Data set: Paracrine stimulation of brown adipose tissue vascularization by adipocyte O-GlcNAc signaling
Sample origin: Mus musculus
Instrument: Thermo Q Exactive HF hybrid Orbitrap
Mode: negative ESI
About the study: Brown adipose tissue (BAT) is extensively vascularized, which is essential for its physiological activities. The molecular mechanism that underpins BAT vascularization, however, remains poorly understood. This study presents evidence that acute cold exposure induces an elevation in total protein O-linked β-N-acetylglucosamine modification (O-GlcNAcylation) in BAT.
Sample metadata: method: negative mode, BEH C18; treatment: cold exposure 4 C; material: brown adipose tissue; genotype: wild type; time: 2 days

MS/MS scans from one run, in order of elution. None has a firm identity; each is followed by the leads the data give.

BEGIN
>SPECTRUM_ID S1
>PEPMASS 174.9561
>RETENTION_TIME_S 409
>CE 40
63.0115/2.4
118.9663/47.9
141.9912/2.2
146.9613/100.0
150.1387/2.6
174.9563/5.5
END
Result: Reads as inorganic or metal-containing ion. (p = 0.65)

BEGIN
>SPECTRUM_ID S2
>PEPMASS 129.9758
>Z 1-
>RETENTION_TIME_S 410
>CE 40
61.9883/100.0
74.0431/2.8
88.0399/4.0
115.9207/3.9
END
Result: Reads as inorganic or metal-containing ion. A better scan would help confirm this. (p = 0.78)

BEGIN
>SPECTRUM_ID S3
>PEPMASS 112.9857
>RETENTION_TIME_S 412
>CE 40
63.8919/12.9
63.8983/13.1
68.9957/100.0 [CF3- (loss of CO2)]
81.8989/14.3
85.0293/14.8
END
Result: Tentatively Trifluoroacetic acid, O=C(O)C(F)(F)F (C2HF3O2, [M-H]-). (p = 0.60).
Ranked candidates for C2HF3O2 [M-H]-: Trifluoroacetic acid, O=C(O)C(F)(F)F (60%) | 2,2-difluoro-2-hydroxyacetyl fluoride, O=C(F)C(O)(F)F (11%) | 3,3,4-trifluorodioxetane, FC1OOC1(F)F (6%) | none of these (23%)

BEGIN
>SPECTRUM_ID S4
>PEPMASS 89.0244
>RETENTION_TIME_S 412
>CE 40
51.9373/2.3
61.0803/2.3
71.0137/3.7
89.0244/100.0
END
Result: Ion C3H5O3-, likely [M-H]- of C3H6O3; structure open.

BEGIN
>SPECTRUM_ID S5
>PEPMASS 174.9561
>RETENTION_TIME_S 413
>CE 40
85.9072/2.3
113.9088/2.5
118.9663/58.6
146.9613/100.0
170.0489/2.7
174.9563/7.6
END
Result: Reads as inorganic or metal-containing ion. (p = 0.65)

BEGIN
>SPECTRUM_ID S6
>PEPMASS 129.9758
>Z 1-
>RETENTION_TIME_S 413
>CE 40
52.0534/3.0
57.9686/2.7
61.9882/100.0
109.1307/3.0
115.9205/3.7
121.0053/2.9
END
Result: Reads as inorganic or metal-containing ion. A better scan would help confirm this. (p = 0.78)

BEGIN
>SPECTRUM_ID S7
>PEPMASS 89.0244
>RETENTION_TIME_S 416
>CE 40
59.0139/2.1 [C2H3O2- (loss of CH2O)]
69.9794/2.5
71.0137/3.9 [C3H3O2- (loss of H2O)]
89.0244/100.0 [C3H5O3- precursor]
END
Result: Ion C3H5O3-, likely [M-H]- of C3H6O3; structure open. (p = 0.88).
Ranked candidates for C3H6O3 [M-H]-: 2-(hydroxymethyl)oxiran-2-ol, OCC1(O)CO1 (30%) | Glyceraldehyde, O=CC(O)CO (11%) | Dihydroxyacetone, O=C(CO)CO (6%) | prop-1-ene-1,1,3-triol, OCC=C(O)O (in silico) (3%) | none of these (50%)

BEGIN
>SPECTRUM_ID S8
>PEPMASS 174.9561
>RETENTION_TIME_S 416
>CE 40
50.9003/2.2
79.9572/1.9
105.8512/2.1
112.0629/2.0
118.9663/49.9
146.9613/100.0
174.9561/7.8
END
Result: Reads as inorganic or metal-containing ion. A better scan would help confirm this. (p = 0.72)

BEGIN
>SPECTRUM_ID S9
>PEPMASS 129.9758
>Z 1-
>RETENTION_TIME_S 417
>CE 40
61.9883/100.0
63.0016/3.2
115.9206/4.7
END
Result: Reads as inorganic or metal-containing ion. A better scan would help confirm this. (p = 0.78)

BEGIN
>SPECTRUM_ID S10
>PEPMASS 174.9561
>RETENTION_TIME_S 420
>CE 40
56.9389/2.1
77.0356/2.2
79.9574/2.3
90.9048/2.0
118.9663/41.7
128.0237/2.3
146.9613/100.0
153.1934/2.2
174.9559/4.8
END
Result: Reads as inorganic or metal-containing ion. (p = 0.80)

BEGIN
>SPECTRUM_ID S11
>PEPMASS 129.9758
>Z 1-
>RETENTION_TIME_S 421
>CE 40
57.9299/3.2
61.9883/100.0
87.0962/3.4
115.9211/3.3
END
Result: Reads as inorganic or metal-containing ion. A better scan would help confirm this. (p = 0.78)

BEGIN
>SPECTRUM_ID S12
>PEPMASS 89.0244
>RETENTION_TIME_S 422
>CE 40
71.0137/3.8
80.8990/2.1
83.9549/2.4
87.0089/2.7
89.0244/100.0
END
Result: Ion C3H5O3-, likely [M-H]- of C3H6O3; structure open.

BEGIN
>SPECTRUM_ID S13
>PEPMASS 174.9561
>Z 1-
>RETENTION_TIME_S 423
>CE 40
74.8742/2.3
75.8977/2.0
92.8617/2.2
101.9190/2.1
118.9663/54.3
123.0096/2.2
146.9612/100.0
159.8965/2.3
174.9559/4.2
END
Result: Reads as inorganic or metal-containing ion. (p = 0.65)

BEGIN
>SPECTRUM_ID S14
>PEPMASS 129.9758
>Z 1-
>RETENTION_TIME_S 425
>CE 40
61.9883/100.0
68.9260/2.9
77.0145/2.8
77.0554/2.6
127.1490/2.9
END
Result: Reads as inorganic or metal-containing ion. A better scan would help confirm this. (p = 0.78)

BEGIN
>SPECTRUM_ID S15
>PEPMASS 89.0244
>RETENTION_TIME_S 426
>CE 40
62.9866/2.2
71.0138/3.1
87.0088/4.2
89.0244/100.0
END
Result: Ion C3H5O3-, likely [M-H]- of C3H6O3; structure open.
